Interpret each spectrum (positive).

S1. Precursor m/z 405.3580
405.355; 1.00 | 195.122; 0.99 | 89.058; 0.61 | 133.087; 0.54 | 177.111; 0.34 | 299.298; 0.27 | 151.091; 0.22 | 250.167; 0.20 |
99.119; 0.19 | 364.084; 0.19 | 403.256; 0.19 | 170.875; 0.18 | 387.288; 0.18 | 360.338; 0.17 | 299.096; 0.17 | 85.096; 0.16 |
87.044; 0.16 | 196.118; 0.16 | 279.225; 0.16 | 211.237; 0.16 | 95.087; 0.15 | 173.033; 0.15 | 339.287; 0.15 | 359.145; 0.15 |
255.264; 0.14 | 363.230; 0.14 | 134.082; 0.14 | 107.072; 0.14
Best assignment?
Ion C23H49O5+, likely [M+H]+ of C23H48O5; structure open. It comes off at 7.9 min.

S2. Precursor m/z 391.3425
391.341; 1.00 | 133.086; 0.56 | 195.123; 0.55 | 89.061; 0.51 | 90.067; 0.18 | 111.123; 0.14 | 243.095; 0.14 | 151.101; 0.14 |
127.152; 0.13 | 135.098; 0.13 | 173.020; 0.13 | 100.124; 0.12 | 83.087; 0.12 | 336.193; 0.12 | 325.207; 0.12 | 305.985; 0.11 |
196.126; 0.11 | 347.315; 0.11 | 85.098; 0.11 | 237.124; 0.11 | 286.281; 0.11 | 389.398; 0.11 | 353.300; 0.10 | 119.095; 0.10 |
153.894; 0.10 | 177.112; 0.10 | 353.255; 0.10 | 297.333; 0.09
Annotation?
Best ion formula, uncertain: C22H47O5+. It comes off at 7.5 min.

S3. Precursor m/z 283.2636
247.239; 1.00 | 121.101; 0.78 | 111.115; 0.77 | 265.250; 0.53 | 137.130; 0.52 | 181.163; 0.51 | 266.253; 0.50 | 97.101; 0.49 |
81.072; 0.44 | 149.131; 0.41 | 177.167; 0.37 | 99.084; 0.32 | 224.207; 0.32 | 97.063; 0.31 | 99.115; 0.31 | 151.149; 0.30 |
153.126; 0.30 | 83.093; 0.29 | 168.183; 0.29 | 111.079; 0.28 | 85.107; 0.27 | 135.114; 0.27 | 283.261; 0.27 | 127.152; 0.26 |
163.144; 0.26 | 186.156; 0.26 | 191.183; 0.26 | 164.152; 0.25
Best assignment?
The ion is C18H35O2+. Some main peaks are unassigned, so the spectrum may be mixed. It comes off at 8.0 min.

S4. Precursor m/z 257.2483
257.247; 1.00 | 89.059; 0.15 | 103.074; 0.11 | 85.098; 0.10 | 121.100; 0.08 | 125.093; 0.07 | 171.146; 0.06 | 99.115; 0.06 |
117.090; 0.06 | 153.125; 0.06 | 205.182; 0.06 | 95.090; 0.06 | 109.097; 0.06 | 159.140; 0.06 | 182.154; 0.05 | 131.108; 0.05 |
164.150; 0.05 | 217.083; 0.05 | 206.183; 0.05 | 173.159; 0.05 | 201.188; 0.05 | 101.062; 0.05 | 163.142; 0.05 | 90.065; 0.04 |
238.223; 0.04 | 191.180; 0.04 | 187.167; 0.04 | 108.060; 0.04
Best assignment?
The ion is C16H33O2+. It comes off at 7.8 min.

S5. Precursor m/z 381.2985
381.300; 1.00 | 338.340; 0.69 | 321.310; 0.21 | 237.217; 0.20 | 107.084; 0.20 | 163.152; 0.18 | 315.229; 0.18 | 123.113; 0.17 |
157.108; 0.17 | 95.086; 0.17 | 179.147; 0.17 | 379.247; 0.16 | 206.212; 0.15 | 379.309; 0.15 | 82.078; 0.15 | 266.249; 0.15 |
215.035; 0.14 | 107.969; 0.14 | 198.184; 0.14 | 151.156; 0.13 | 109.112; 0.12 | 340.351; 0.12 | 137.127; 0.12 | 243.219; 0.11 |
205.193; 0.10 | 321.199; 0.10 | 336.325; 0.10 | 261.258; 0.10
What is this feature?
Best ion formula, uncertain: C21H42NaO4+. Another ion of the same compound would help confirm this. Some main peaks are unassigned, so the spectrum may be mixed. It comes off at 8.1 min.

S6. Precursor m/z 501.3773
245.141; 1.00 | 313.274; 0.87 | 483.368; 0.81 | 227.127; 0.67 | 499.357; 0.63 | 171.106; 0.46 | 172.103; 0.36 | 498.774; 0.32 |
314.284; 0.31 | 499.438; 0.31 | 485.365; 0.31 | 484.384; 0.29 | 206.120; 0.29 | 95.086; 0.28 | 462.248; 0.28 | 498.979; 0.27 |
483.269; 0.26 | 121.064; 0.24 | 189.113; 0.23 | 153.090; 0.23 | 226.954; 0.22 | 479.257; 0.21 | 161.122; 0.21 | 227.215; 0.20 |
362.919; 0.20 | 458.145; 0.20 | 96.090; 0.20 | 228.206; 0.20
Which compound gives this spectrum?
The ion is C28H53O7+. A better scan would help confirm this. Some main peaks are unassigned, so the spectrum may be mixed. It comes off at 8.1 min.

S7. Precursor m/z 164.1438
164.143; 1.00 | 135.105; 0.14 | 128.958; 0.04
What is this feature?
Best ion formula, uncertain: C11H18N+. A better scan would help confirm this. It comes off at 8.2 min.
Structure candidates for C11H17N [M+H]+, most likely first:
  0.25 Etilamfetamine, CCNC(C)Cc1ccccc1
  0.03 Dimethylamphetamine, CC(Cc1ccccc1)N(C)C
  0.03 Mephentermine, CNC(C)(C)Cc1ccccc1
  0.69 something else

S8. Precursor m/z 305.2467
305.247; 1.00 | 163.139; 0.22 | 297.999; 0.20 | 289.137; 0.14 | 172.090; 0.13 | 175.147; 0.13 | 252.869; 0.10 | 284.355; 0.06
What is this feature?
The ion is C18H34NaO2+. Another ion of the same compound would help confirm this. It comes off at 8.0 min.

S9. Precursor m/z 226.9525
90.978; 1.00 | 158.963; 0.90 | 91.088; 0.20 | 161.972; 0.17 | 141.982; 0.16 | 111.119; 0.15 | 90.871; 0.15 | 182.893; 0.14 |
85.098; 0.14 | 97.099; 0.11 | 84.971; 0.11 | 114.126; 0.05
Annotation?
Likely inorganic or metal-containing ion. It comes off at 8.7 min.

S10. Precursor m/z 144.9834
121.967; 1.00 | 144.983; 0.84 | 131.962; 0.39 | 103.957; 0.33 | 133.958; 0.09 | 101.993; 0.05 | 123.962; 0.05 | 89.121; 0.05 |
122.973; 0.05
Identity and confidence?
Best ion formula, uncertain: C5H2N2NaS+. A better scan would help confirm this. Some main peaks are unassigned, so the spectrum may be mixed. It comes off at 8.3 min.

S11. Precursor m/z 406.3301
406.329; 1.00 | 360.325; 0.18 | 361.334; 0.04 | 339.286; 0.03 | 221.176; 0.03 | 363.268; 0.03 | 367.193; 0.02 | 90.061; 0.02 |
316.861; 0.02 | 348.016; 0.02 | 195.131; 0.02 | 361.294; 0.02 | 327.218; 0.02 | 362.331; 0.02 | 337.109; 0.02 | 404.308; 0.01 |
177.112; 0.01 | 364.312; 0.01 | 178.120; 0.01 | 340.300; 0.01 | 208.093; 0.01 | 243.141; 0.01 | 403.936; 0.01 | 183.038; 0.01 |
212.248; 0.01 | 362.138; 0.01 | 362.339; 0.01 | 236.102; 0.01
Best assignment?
Best ion formula, uncertain: C25H44NO3+. A better scan would help confirm this. It comes off at 8.0 min.
Fragment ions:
  339.286 C21H39O3+ (loss of C4H5N)
  340.300 C24H38N+ (loss of CH6O3)
  360.325 C24H42NO+ (loss of CH2O2)
  406.329 precursor
Structure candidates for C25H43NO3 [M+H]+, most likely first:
  0.11 2-amino-3-(4-hexadecoxyphenyl)propanoic acid, CCCCCCCCCCCCCCCCOc1ccc(CC(N)C(=O)O)cc1
  0.07 2-(hexadecylamino)-3-(4-hydroxyphenyl)propanoic acid, CCCCCCCCCCCCCCCCNC(Cc1ccc(O)cc1)C(=O)O
  0.82 something else

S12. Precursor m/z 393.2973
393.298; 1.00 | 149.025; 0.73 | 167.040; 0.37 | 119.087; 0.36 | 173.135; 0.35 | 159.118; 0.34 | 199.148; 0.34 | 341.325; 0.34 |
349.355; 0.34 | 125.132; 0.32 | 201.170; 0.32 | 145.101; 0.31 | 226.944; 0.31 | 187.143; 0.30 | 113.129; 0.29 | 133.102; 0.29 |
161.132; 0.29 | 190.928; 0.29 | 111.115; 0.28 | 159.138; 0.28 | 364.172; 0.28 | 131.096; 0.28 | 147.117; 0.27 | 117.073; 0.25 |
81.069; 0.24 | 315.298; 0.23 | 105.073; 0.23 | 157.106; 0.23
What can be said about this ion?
Best ion formula, uncertain: C22H42NaO4+. A better scan would help confirm this. It comes off at 8.8 min.

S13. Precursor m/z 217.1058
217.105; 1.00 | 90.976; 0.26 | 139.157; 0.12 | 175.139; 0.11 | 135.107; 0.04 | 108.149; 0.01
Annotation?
Likely inorganic or metal-containing ion. A better scan would help confirm this. It comes off at 8.7 min.

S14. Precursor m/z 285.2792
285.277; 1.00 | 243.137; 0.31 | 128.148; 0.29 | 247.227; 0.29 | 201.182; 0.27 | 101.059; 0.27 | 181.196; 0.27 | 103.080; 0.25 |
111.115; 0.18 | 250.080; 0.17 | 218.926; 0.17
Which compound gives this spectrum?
Best ion formula, uncertain: C18H37O2+. It comes off at 8.5 min.

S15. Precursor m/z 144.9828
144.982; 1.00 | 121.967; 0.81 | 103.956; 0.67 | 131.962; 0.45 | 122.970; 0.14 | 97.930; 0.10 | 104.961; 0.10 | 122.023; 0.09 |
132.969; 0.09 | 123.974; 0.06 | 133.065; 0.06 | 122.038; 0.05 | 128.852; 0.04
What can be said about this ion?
Likely inorganic or metal-containing ion. It comes off at 7.8 min.

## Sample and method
Sample origin: Homo sapiens
Acquired on: maXis
Material: phone surface swab
Time: 4 months after first collection (Time2)
Method: maXis Impact, ESI positive
Extract: ethanol-water (1:1)
Data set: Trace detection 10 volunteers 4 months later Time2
